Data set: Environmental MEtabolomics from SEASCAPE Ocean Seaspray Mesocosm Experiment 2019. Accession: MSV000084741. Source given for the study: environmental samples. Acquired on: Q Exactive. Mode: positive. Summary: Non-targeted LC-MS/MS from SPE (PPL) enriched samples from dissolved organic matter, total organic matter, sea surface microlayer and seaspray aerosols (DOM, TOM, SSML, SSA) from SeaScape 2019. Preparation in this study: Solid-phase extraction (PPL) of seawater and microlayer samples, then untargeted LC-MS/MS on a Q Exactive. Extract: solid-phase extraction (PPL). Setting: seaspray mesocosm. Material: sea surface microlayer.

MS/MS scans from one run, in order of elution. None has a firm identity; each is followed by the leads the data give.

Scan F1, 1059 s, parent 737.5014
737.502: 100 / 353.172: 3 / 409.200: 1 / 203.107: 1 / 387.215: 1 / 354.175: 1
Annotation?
Likely PPG (12), CC(O)COC(C)COC(C)COC(C)COC(C)COC(C)COC(C)COC(C)COC(C)COC(C)COC(C)COC(C)CO (C36H74O13, [M+Na]+). Class: Organooxygen compounds. Another ion of the same compound would help confirm this. Estimated probability 0.89.

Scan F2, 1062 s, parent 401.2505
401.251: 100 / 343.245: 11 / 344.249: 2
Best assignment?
Best ion formula, uncertain: C19H38NaO7+. Estimated probability 0.68.

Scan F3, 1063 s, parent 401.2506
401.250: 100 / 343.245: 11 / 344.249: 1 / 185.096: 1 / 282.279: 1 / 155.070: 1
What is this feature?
Best ion formula, uncertain: C19H38NaO7+. Estimated probability 0.54.
